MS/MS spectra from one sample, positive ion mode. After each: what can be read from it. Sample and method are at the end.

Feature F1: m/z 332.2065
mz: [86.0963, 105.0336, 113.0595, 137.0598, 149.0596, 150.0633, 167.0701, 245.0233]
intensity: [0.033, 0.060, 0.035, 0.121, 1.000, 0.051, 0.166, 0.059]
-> C16H30NO6+; most likely C16H26O6 as [M+NH4]+. No structure assigned. This scan alone may not settle the call. Confidence 0.71. Elutes at 48 s.

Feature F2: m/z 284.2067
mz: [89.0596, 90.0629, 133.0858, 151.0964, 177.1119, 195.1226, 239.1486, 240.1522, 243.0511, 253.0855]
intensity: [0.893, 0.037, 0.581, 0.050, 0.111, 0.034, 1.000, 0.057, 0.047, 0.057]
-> Tentatively 3,6,9,12,15-Pentaoxaheptadecan-1-ol, CCOCCOCCOCCOCCOCCO (C12H26O6, [M+NH4]+). Confidence 0.55. Elutes at 50 s.
Chance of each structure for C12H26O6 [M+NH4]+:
3,6,9,12,15-Pentaoxaheptadecan-1-ol, CCOCCOCCOCCOCCOCCO 55%
something else 45%

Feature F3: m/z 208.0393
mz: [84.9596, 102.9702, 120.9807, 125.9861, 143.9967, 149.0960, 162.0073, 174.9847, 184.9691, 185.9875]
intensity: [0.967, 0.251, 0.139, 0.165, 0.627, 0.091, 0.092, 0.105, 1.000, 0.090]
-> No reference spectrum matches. No confident formula. Elutes at 65 s.

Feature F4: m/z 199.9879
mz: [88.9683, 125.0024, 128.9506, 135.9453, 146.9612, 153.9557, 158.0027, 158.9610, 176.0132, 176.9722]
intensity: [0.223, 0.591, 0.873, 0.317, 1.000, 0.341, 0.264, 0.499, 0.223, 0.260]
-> Probably not a sample metabolite as such: iron adduct ion, FeC5H8N2O3+. Confidence 0.95. Elutes at 66 s.

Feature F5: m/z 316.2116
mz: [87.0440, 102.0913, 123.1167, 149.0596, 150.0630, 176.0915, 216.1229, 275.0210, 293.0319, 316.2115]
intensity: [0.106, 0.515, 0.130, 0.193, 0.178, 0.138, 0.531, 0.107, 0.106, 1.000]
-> C16H30NO5+; most likely C16H29NO5 as [M+H]+. No structure assigned. Confidence 0.89. Elutes at 54 s.
Chance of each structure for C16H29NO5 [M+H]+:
COC(=O)CCC(=O)OCCN1C(C)(C)CC(O)CC1(C)C 38%
C=C(CC(=O)OC)OOCCN1C(C)(C)CC(O)CC1(C)C 18%
something else 44%

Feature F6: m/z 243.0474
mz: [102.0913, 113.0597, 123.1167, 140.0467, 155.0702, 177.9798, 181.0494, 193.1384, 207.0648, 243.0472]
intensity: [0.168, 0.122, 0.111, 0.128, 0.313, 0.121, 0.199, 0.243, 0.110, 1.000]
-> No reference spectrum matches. No confident formula. Fragments with one fitting formula: 113.0597 C6H9O2+. Elutes at 51 s.

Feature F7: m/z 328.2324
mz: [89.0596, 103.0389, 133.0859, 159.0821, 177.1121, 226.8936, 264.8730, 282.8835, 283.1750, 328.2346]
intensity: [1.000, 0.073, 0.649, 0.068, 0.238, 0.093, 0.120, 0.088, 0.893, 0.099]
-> Tentatively CCOCCOCCOCCOCCOCCOCCO (C14H30O7, [M+NH4]+). Confidence 0.61. Elutes at 56 s.
Chance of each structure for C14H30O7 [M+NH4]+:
CCOCCOCCOCCOCCOCCOCCO 61%
something else 39%

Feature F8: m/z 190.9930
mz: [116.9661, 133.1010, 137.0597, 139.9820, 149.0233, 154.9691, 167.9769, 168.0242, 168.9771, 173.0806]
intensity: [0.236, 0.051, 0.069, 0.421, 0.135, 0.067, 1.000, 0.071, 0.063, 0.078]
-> Reads as inorganic or metal-containing ion. Confidence 0.80. Elutes at 63 s.

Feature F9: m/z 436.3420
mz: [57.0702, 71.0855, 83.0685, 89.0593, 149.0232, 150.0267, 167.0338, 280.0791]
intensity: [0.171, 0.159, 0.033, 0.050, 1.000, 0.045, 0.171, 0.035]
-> C26H46NO4+; most likely C26H42O4 as [M+NH4]+. No structure assigned. Confidence 0.92. Elutes at 53 s.
Chance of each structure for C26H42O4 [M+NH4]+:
Dinonyl phthalate, CCCCCCCCCOC(=O)c1ccccc1C(=O)OCCCCCCCCC 11%
Octyl decyl phthalate, CCCCCCCCCCOC(=O)c1ccccc1C(=O)OCCCCCCCC 5%
1-O-heptyl 2-O-undecyl benzene-1,2-dicarboxylate, CCCCCCCCCCCOC(=O)c1ccccc1C(=O)OCCCCCCC 4%
bis(2-ethylheptyl) benzene-1,2-dicarboxylate, CCCCCC(CC)COC(=O)c1ccccc1C(=O)OCC(CC)CCCCC 3%
something else 77%

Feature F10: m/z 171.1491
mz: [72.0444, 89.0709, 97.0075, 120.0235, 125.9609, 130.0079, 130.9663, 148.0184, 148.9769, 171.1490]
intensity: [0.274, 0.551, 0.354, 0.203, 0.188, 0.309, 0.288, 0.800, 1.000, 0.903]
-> Ion formula probably C9H19N2O+. This scan alone may not settle the call. Much of the strong signal is not assigned to this ion. Elutes at 57 s.

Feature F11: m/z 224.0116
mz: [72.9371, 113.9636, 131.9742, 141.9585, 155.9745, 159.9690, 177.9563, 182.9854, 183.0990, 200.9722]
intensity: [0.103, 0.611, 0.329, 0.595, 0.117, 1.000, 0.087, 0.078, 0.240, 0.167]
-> Reads as inorganic or metal-containing ion. Confidence 0.80. Elutes at 54 s.

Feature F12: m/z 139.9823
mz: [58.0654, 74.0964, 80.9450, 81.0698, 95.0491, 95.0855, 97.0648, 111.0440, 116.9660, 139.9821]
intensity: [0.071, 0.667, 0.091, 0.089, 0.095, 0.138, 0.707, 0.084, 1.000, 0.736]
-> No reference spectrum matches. No confident formula. Elutes at 48 s.

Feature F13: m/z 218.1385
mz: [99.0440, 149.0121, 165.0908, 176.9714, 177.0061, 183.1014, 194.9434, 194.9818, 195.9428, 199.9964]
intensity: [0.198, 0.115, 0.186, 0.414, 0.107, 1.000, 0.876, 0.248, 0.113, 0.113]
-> C10H20NO4+; most likely C10H16O4 as [M+NH4]+. No structure assigned. Elutes at 64 s.

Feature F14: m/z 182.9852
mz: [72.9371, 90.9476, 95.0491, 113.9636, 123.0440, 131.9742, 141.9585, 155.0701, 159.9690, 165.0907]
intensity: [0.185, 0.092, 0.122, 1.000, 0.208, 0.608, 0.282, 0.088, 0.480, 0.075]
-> Probably not a sample metabolite as such: iron adduct ion, FeC5H7N2O2+. This scan alone may not settle the call. Confidence 0.86. Elutes at 48 s.

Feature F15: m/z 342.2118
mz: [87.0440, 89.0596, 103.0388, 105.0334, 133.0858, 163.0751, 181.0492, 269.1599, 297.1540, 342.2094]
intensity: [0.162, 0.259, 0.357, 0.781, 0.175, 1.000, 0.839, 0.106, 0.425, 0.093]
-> C14H32NO8+; most likely C14H28O8 as [M+NH4]+. No structure assigned. Confidence 0.87. Elutes at 56 s.
Chance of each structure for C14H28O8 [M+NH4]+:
CCOC(=O)COCCOCCOCCOCCOCCO 12%
something else 88%

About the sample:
Source given for the study: built environment
Acquired on: Q Exactive
Preparation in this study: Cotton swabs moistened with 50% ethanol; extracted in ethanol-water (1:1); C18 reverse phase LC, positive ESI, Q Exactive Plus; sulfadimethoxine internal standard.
Run details: material: metal surface swab; setting: research building; method: C18 positive ESI Q Exactive Plus; surface location: door_handle_lab; extract: 50% ethanol
Project: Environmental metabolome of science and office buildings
